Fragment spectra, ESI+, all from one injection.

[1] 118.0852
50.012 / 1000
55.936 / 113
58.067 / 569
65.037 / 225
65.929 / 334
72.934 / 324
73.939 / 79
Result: The ion is C5H12NO2+. A better scan would help confirm this. Some main peaks are unassigned, so the spectrum may be mixed. It comes off at 0.4 min.

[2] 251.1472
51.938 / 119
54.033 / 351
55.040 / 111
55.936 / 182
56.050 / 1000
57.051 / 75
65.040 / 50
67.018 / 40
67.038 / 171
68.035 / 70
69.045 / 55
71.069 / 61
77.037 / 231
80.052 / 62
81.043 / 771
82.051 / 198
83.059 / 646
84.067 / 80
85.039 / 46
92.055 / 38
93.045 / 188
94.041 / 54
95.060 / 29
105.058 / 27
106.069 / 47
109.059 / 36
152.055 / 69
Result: By mass alone: 69.045 C3H5N2+, 56.050 C3H6N+, 54.033 C3H4N+. It comes off at 0.4 min.

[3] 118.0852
56.050 / 400 (C3H6N+ (loss of C2H6O2))
58.064 / 1000 (C3H8N+ (loss of C2H4O2))
Result: The ion is C5H12NO2+. It comes off at 0.4 min.

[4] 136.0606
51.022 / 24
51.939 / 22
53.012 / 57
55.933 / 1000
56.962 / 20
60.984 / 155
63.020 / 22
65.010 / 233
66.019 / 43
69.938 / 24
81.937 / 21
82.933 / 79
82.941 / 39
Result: Tentative composition C5H6N5+. Some main peaks are unassigned, so the spectrum may be mixed. It comes off at 0.4 min.

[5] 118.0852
51.942 / 136
58.064 / 1000 (C3H8N+ (loss of C2H4O2))
Result: Tentative composition C5H12NO2+. It comes off at 0.5 min.

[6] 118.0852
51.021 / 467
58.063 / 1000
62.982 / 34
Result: The ion is C5H12NO2+. A better scan would help confirm this. Some main peaks are unassigned, so the spectrum may be mixed. It comes off at 0.6 min.

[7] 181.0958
51.022 / 72 (C4H3+ (loss of C5H10N2O2))
52.948 / 80
53.038 / 136 (C4H5+ (loss of C5H8N2O2))
54.030 / 87
54.985 / 107
55.930 / 217
56.047 / 24
56.962 / 118
60.984 / 92
67.054 / 200 (C5H7+ (loss of C4H6N2O2))
70.064 / 1000 (C4H8N+ (loss of C5H5NO2))
72.935 / 108
98.060 / 80 (C5H8NO+ (loss of C4H5NO))
107.897 / 219
Result: The ion is C9H13N2O2+. A better scan would help confirm this. It comes off at 0.6 min.

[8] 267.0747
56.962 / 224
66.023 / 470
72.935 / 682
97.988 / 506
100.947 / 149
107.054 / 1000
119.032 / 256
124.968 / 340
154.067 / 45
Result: Tentative composition C15H11N2O3+. A better scan would help confirm this. Some main peaks are unassigned, so the spectrum may be mixed. It comes off at 0.7 min.

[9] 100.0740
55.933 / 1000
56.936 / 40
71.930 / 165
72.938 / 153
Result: Tentative composition C5H10NO+. Some main peaks are unassigned, so the spectrum may be mixed. It comes off at 0.8 min.

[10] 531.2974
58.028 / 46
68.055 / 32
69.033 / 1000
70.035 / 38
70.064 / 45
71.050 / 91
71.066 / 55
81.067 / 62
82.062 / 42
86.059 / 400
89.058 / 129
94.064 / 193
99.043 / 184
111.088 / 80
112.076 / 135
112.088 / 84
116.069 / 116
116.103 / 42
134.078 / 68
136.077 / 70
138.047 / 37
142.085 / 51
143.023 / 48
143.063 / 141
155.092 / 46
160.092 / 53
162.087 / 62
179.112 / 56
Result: By mass alone: 116.069 C5H10NO2+, 89.058 C4H9O2+, 86.059 C4H8NO+. It comes off at 0.9 min.

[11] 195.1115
53.042 / 25
65.035 / 41
67.027 / 102 (C3H3N2+ (loss of C7H12O2))
68.050 / 137 (C4H6N+ (loss of C6H9NO2))
69.053 / 54
70.065 / 1000 (C4H8N+ (loss of C6H7NO2))
71.069 / 41
89.041 / 115
98.058 / 230
107.047 / 52
Result: [M+H]+ of C10H14N2O2; a weak lead is O=C1C2CCCN2C(=O)C2CCCN12 or something close to it. It comes off at 0.9 min.
Possible structures for C10H14N2O2 [M+H]+ (probability): O=C1C2CCCN2C(=O)C2CCCN12: 0.64; none of these: 0.36

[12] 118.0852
55.934 / 441
58.066 / 1000 (C3H8N+ (loss of C2H4O2))
59.066 / 326
Result: Tentative composition C5H12NO2+. It comes off at 1.0 min.

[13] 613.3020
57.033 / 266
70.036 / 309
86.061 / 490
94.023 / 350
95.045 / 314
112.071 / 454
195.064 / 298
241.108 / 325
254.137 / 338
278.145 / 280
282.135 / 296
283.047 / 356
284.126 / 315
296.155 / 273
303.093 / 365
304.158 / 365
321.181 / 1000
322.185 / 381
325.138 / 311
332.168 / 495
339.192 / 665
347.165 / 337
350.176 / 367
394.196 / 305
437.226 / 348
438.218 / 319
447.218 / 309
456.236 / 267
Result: By mass alone: 86.061 C4H8NO+, 57.033 C3H5O+. It comes off at 1.0 min.

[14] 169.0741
50.014 / 118
51.022 / 73 (C4H3+ (loss of C7H6N2))
62.013 / 339
63.023 / 1000 (C5H3+ (loss of C6H6N2))
64.029 / 88
65.038 / 789 (C5H5+ (loss of C6H4N2))
74.013 / 296
75.018 / 50
77.037 / 137 (C6H5+ (loss of C5H4N2))
78.033 / 108 (C5H4N+ (loss of C6H5N))
87.023 / 244
88.016 / 94
88.030 / 340
89.039 / 625 (C7H5+ (loss of C4H4N2))
90.042 / 331
91.050 / 75
99.024 / 63
101.033 / 85
102.049 / 51
104.048 / 46 (C7H6N+ (loss of C4H3N))
113.037 / 596 (C9H5+ (loss of C2H4N2))
114.043 / 114
115.053 / 377 (C9H7+ (loss of C2H2N2))
115.904 / 70
139.039 / 36
140.051 / 269
154.183 / 94
167.053 / 85
Result: [M+H]+ of C11H8N2; best candidate, uncertain: Norharman, c1ccc2c(c1)[nH]c1cnccc12. It comes off at 1.1 min.
Possible structures for C11H8N2 [M+H]+ (probability): Norharman, c1ccc2c(c1)[nH]c1cnccc12: 0.52; C1=Cc2c[nH]c3cccc(c23)C=N1: 0.04; none of these: 0.44

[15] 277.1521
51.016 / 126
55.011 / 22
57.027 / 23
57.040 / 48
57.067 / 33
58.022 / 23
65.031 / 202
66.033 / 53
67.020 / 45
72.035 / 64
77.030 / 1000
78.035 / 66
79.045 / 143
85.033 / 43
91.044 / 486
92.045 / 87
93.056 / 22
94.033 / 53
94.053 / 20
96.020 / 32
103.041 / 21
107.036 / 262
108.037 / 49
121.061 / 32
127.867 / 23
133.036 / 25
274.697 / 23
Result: The ion is C15H21N2O3+. A better scan would help confirm this. Some main peaks are unassigned, so the spectrum may be mixed. It comes off at 1.1 min.

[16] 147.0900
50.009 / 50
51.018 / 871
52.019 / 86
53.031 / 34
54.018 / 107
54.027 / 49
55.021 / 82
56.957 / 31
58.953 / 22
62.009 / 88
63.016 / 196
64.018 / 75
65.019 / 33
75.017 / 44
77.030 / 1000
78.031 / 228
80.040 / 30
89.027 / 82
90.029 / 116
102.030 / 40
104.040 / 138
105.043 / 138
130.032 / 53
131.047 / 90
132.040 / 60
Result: Tentative composition C9H11N2+. Some main peaks are unassigned, so the spectrum may be mixed. It comes off at 1.2 min.

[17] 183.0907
50.014 / 86
51.021 / 383 (C4H3+ (loss of C8H8N2))
62.013 / 136
63.023 / 624 (C5H3+ (loss of C7H8N2))
64.026 / 72
65.038 / 427 (C5H5+ (loss of C7H6N2))
66.040 / 101
74.014 / 75
75.022 / 133
76.030 / 121
77.037 / 305
78.043 / 64
86.015 / 91
87.023 / 88
88.032 / 78
89.038 / 1000 (C7H5+ (loss of C5H6N2))
90.044 / 144
100.028 / 77
101.038 / 82 (C8H5+ (loss of C4H6N2))
102.045 / 84
113.037 / 200 (C9H5+ (loss of C3H6N2))
113.054 / 63
114.031 / 74
115.052 / 368
116.056 / 154
126.044 / 77
140.052 / 102
154.062 / 114
Result: [M+H]+ of C12H10N2; best candidate, uncertain: Harman, Cc1nccc2c1[nH]c1ccccc12. It comes off at 1.2 min.
Possible structures for C12H10N2 [M+H]+ (probability): Harman, Cc1nccc2c1[nH]c1ccccc12: 0.53; Marinoquinoline A, Cc1nc2ccccc2c2cc[nH]c12: 0.03; none of these: 0.44

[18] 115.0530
50.012 / 103
55.933 / 199
57.053 / 69
58.064 / 1000
60.958 / 109
61.006 / 825
62.014 / 713
63.021 / 592 (C5H3+ (loss of C4H4))
64.018 / 75
64.030 / 68
73.009 / 67
74.015 / 315
85.004 / 142
Result: The ion is C9H7+. Possibly formed in the source. It comes off at 1.2 min.

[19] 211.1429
56.049 / 106 (C3H6N+ (loss of C8H13NO2))
57.019 / 23
57.056 / 65
58.023 / 25
68.050 / 153 (C4H6N+ (loss of C7H13NO2))
70.064 / 1000 (C4H8N+ (loss of C7H11NO2))
71.037 / 62
71.064 / 56
Result: [M+H]+ of C11H18N2O2; probably Cyclo(proline-leucine), CC(C)CC1NC(=O)C2CCCN2C1=O or a near isomer. Class: Carboxylic acids and derivatives. It comes off at 1.2 min.
Possible structures for C11H18N2O2 [M+H]+ (probability): Cyclo(proline-leucine), CC(C)CC1NC(=O)C2CCCN2C1=O: 0.78; none of these: 0.22

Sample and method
Source: Antarctic bacteria
MS platform: Agilent QTOF
Data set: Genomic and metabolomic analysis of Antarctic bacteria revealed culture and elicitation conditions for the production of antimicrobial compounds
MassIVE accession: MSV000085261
